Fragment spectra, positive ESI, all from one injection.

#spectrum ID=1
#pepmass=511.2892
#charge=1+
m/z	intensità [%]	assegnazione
70.066	47	C4H8N+
86.097	62	C5H12N+
89.060	34
120.081	27	C8H10N+
126.022	47
142.063	36	C8H9NNa+
142.159	100	C9H20N+
180.102	54	C10H14NO2+
206.118	37	C12H16NO2+
213.124	36	C10H17N2O3+
301.153	42	C15H22N2NaO3+
368.231	32	C20H31N3NaO2+
414.236	41	C21H33N3NaO4+ (C5H7NO lost)
511.289	74	precursor
Assignment: C26H40N4NaO5+; most likely C26H40N4O5 as [M+Na]+. No structure assigned. Class: Polypeptides. This scan alone may not settle the call. Eluted at 3.0 min.

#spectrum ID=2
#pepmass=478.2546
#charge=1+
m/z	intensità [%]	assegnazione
70.065	16	C4H8N+
81.070	18	C6H9+
86.097	17	C5H12N+
95.086	17	C7H11+
107.086	19	C8H11+
116.071	56	C5H10NO2+
120.081	100	C8H10N+
126.022	56
159.117	19	C12H15+
180.102	17	C10H14NO2+
188.128	22	C9H18NO3+
263.139	23	C14H19N2O3+
337.253	21	C22H31N3+•
462.268	19
Assignment: C24H36N3O7+; most likely C24H35N3O7 as [M+H]+. No structure assigned. Class: Carboxylic acids and derivatives. This scan alone may not settle the call. Eluted at 3.3 min.

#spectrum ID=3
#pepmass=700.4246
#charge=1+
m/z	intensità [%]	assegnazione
70.066	100	C4H8N+
72.081	62	C4H10N+
84.081	16	C5H10N+
86.097	53	C5H12N+
98.060	32	C5H8NO+
115.087	47	C5H11N2O+
116.071	19	C5H10NO2+
169.134	70	C9H17N2O+
177.055	21	C10H9O3+
185.092	17	C8H13N2O3+
197.129	40	C10H17N2O2+
206.118	24	C12H16NO2+
213.124	38	C10H17N2O3+
263.140	18	C14H19N2O3+
Assignment: Tentative composition C32H58N7O10+. Eluted at 2.8 min.

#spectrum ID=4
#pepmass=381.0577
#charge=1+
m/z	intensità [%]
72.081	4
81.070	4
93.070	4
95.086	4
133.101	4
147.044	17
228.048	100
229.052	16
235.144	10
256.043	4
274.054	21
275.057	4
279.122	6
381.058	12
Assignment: Ranked ion formulas (unconfirmed): C16H17N2O5S2+ (score 0.37, explains 79%). Eluted at 3.2 min.

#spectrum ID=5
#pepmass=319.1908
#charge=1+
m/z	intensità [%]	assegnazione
93.070	18	C7H9+
95.049	20	C6H7O+
95.086	22	C7H11+
97.065	27	C6H9O+
109.101	17	C8H13+
113.060	16	C6H9O2+
121.101	17
149.096	27	C10H13O+
165.091	100	C10H13O2+
203.106	25	C13H15O2+
229.144	25	C12H21O4+ (C7H6 lost)
256.264	50
283.170	23	C19H23O2+ (2 H2O lost)
301.180	19	C19H25O3+ (H2O lost)
Assignment: Ion formula C19H27O4+; adduct and structure open. This scan alone may not settle the call. Eluted at 4.2 min.

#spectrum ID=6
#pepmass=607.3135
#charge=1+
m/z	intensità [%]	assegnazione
148.076	22	C9H10NO+
166.086	100	C9H12NO2+
167.090	8
168.102	10	C9H14NO2+
180.102	13	C10H14NO2+
273.160	6	C16H21N2O2+
291.171	18	C16H23N2O3+
293.186	3
301.155	5	C17H21N2O3+
303.171	4	C17H23N2O3+
359.161	5	C19H23N2O5+
Assignment: C33H43N4O7+; most likely C33H42N4O7 as [M+H]+. No structure assigned. Eluted at 3.8 min.

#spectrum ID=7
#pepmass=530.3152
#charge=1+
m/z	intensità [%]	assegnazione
95.086	14	C7H11+
107.086	18	C8H11+
145.101	12	C11H13+
159.117	16	C12H15+
181.122	17	C11H17O2+
187.148	16	C14H19+
209.154	19	C13H21O2+
213.164	24	C16H21+
215.180	20	C16H23+
241.195	12	C18H25+
255.211	34	C19H27+
397.311	100
398.314	28
415.321	14
Assignment: Tentative composition C27H48NO7S+. Another ion of the same compound would help confirm this. Eluted at 4.2 min.

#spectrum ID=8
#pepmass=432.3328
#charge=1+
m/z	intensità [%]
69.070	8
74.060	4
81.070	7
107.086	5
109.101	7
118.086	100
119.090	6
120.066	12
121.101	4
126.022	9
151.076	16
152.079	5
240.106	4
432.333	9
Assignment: Ranked ion formulas (unconfirmed): C23H46NO6+ (score 0.64, explains 72%). Under C23H46NO6+: assigned ions: 151.076 C9H11O2+, 120.066 C4H10NO3+, 118.086 C5H12NO2+, 109.101 C8H13+, 107.086 C8H11+, 81.070 C6H9+, 74.060 C3H8NO+, 69.070 C5H9+. Eluted at 3.4 min.

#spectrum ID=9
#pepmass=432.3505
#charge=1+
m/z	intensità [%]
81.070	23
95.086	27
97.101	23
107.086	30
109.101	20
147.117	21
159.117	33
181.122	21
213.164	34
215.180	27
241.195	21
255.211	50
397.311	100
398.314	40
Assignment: Fragments with one fitting formula: 159.117 C12H15+, 147.117 C11H15+, 109.101 C8H13+, 107.086 C8H11+, 97.101 C7H13+, 95.086 C7H11+, 81.070 C6H9+. Eluted at 4.2 min.

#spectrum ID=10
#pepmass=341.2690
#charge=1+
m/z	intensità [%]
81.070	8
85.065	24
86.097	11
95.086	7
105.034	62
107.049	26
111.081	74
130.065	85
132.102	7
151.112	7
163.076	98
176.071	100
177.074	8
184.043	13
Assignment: Fragments with one fitting formula: 151.112 C10H15O+, 132.102 C6H14NO2+, 130.065 C9H8N+, 111.081 C7H11O+, 107.049 C7H7O+, 95.086 C7H11+, 86.097 C5H12N+, 85.065 C5H9O+, 81.070 C6H9+. Eluted at 3.1 min.

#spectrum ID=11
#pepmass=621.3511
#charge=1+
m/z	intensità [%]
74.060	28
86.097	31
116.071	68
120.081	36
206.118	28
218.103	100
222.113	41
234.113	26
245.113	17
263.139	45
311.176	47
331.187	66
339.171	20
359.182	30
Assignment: Fragments with one fitting formula: 120.081 C8H10N+, 116.071 C5H10NO2+, 86.097 C5H12N+, 74.060 C3H8NO+. Eluted at 3.0 min.

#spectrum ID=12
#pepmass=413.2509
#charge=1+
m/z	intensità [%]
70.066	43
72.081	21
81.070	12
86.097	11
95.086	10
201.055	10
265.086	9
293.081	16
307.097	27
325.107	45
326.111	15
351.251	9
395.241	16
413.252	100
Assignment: Mass differences fit H2O to 395.241. Fragments with one fitting formula: 95.086 C7H11+, 86.097 C5H12N+, 81.070 C6H9+, 72.081 C4H10N+, 70.066 C4H8N+. Eluted at 3.0 min.

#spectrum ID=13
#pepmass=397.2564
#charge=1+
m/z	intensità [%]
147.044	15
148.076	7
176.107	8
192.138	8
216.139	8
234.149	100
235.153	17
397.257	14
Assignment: Tentative composition C20H38NaO6+. Another ion of the same compound would help confirm this. Much of the strong signal is not assigned to this ion. Eluted at 2.9 min.

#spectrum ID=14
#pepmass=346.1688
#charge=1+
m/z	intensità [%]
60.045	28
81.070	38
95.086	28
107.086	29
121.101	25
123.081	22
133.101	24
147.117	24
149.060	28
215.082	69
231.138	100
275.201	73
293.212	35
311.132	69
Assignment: Mass differences fit H2O + NH3 to 311.132. Fragments with one fitting formula: 147.117 C11H15+, 133.101 C10H13+, 123.081 C8H11O+, 107.086 C8H11+, 95.086 C7H11+, 81.070 C6H9+, 60.045 C2H6NO+. Eluted at 3.2 min.

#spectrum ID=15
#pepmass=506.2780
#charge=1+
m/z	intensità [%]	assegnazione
81.070	50	C6H9+
86.097	40
95.086	47	C7H11+
107.086	47	C8H11+
109.101	45	C8H13+
116.071	57
120.081	62
121.101	50
133.101	49	C10H13+
134.097	100
135.100	51
147.117	38	C11H15+
355.264	65
373.275	82
Assignment: Tentative composition C24H44NO8S+. This scan alone may not settle the call. Eluted at 3.4 min.

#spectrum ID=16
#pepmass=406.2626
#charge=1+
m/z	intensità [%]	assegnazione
67.055	9	C5H7+
81.070	18	C6H9+
93.070	8	C7H9+
95.086	18	C7H11+
105.070	7	C8H9+
107.086	11	C8H11+
109.101	11	C8H13+
121.101	10
126.022	100	C2H8NO3S+
135.117	9	C10H15+
147.117	7	C11H15+
277.217	15	C18H29O2+
355.264	19
373.274	11
Assignment: C20H40NO5S+; most likely C20H39NO5S as [M+H]+. No structure assigned. Class: Fatty Acyls. Eluted at 4.3 min.

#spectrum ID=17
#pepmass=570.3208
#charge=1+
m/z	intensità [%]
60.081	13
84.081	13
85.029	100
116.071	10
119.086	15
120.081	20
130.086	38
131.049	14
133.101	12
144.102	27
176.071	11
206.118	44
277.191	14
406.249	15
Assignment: Fragments with one fitting formula: 144.102 C7H14NO2+, 133.101 C10H13+, 130.086 C6H12NO2+, 120.081 C8H10N+, 119.086 C9H11+, 116.071 C5H10NO2+, 85.029 C4H5O2+, 84.081 C5H10N+, 60.081 C3H10N+. Ranked ion formulas (unconfirmed): C28H48N3O7S+ (score 0.44, explains 100%). Eluted at 3.8 min.

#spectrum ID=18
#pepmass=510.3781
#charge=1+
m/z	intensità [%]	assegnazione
81.070	7	C6H9+
107.086	12	C8H11+
116.071	15
120.081	64
121.101	8
125.096	12	C8H13O+
136.040	14
143.107	27	C8H15O2+
149.096	100	C10H13O+
150.100	11
189.128	30	C13H17O+
201.128	10	C14H17O+
203.143	16	C14H19O+
245.154	24	C16H21O2+
Assignment: Tentative composition C29H52NO6+. Eluted at 3.7 min.

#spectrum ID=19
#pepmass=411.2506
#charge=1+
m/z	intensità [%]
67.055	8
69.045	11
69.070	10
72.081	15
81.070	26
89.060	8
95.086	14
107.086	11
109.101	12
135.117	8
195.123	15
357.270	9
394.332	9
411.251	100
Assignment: Fragments with one fitting formula: 135.117 C10H15+, 109.101 C8H13+, 107.086 C8H11+, 95.086 C7H11+, 89.060 C4H9O2+, 81.070 C6H9+, 72.081 C4H10N+, 69.070 C5H9+, 69.045 C3H5N2+, 67.055 C5H7+. Eluted at 4.6 min.

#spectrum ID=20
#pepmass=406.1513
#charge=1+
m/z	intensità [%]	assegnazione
81.070	65	C6H9+
95.086	67	C7H11+
109.101	67	C8H13+
121.101	63
123.117	61	C9H15+
149.060	69	C9H9O2+
161.060	63	C10H9O2+
195.065	54	C10H11O4+
203.070	79	C12H11O3+
285.113	63	C17H17O4+
327.123	85	C19H19O5+ (CH5NO3 lost)
335.222	100
371.113	51	C20H19O7+ (H2O + NH3 lost)
388.286	53
Assignment: Ion formula C20H24NO8+; adduct and structure open. Eluted at 3.3 min.

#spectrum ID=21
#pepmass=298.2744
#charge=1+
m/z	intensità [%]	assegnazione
56.050	6	C3H6N+
67.055	11	C5H7+
69.070	9	C5H9+
79.055	6	C6H7+
81.070	14	C6H9+
83.086	6	C6H11+
91.054	5	C7H7+
93.070	7	C7H9+
95.086	14	C7H11+
109.101	7	C8H13+
121.101	5
250.253	9	C17H32N+ (CH4O2 lost)
280.264	100	C18H34NO+ (H2O lost)
281.267	20
Assignment: Tentatively the lipid SPB 18:2;O2 (C18H35NO2, [M+H]+). Eluted at 4.6 min.

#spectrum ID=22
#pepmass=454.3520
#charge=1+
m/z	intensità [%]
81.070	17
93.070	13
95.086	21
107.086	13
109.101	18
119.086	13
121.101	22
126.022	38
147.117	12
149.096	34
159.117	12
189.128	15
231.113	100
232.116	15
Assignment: Fragments with one fitting formula: 159.117 C12H15+, 149.096 C10H13O+, 147.117 C11H15+, 119.086 C9H11+, 109.101 C8H13+, 107.086 C8H11+, 95.086 C7H11+, 93.070 C7H9+, 81.070 C6H9+. Eluted at 4.1 min.

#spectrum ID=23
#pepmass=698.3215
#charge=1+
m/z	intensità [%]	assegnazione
70.065	27	C4H8N+
86.097	26	C5H12N+
116.071	15	C5H10NO2+
120.081	24	C8H10N+
132.081	17	C9H10N+
180.102	46	C10H14NO2+
225.139	18
257.165	14	C16H21N2O+
283.145	37
284.152	26
301.155	44
325.155	19
450.170	100	C21H28N3O6S+
451.174	24
Assignment: C35H48N5O8S+; most likely C35H47N5O8S as [M+H]+. No structure assigned. This scan alone may not settle the call. Eluted at 3.2 min.

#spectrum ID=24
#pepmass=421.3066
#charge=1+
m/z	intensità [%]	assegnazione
67.055	15	C5H7+
70.065	20	C4H8N+
72.081	20	C4H10N+
81.070	23	C6H9+
95.086	21	C7H11+
114.092	100	C6H12NO+
131.118	30	C6H15N2O+
149.096	18	C10H13O+
255.175	18
263.082	54
281.092	24
309.087	39
403.296	59	C24H39N2O3+ (H2O lost)
404.299	15
Assignment: C24H41N2O4+; most likely C24H40N2O4 as [M+H]+. No structure assigned. Eluted at 4.3 min.

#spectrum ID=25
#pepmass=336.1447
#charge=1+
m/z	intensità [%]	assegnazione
81.070	56	C6H9+
85.065	40	C5H9O+
93.070	36	C7H9+
95.086	60	C7H11+
107.086	41	C8H11+
109.101	50	C8H13+
111.081	100	C7H11O+
119.086	31	C9H11+
121.101	39
123.117	46	C9H15+
135.117	32	C10H15+
173.081	64	C8H13O4+
191.071	68	C11H11O3+
301.107	94	C17H17O5+ (H2O + NH3 lost)
Assignment: C17H22NO6+; most likely C17H18O6 as [M+NH4]+. No structure assigned. Eluted at 3.0 min.

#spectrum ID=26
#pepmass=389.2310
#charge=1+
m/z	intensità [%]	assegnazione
57.070	19	C4H9+
67.055	15	C5H7+
71.086	32	C5H11+
81.070	26	C6H9+
83.086	15	C6H11+
86.060	18
95.086	22	C7H11+
107.086	17	C8H11+
109.101	17	C8H13+
128.107	22
132.066	18
149.024	100	C8H5O3+
295.227	43	C18H31O3+ (C3H3NaO2 lost)
389.230	60	precursor
Assignment: Tentative composition C21H34NaO5+. Another ion of the same compound would help confirm this. Eluted at 4.7 min.

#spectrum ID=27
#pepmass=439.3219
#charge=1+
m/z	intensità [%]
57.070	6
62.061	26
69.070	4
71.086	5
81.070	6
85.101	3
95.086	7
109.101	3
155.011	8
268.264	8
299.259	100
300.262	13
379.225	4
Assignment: Fragments with one fitting formula: 95.086 C7H11+, 81.070 C6H9+, 62.061 C2H8NO+, 57.070 C4H9+. Eluted at 4.8 min.

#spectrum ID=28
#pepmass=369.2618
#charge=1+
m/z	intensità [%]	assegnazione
67.055	22	C5H7+
69.070	21	C5H9+
71.086	25	C5H11+
81.070	24	C6H9+
83.086	15	C6H11+
85.029	100	C4H5O2+
95.086	22	C7H11+
97.101	15	C7H13+
107.086	19	C8H11+
109.101	27	C8H13+
119.086	15	C9H11+
123.117	17	C9H15+
148.040	32
369.262	76	precursor
Assignment: Tentative composition C19H38NaO5+. Eluted at 4.5 min.

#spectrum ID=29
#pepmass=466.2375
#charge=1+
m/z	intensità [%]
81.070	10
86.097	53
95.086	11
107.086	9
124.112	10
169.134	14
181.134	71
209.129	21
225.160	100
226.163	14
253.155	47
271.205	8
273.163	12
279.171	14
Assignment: Ranked ion formulas (unconfirmed): C23H36N3O5S+ (score 0.63, explains 100%). If right, neutral C23H35N3O5S, [M+H]+. Under C23H36N3O5S+: assigned ions: 279.171 C15H23N2O3+, 271.205 C19H27O+, 253.155 C13H21N2O3+, 225.160 C12H21N2O2+, 209.129 C11H17N2O2+, 181.134 C10H17N2O+, 169.134 C9H17N2O+, 124.112 C8H14N+, 107.086 C8H11+, 95.086 C7H11+, 86.097 C5H12N+, 81.070 C6H9+. Eluted at 3.7 min.

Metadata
Organism: Mus musculus
Acquired on: Q Exactive
Method: C18 positive mode DDA Q Exactive
Material: feces
Dataset: Maternal Infant Mouse Antibiotics
Tags: antibiotics, milk
MassIVE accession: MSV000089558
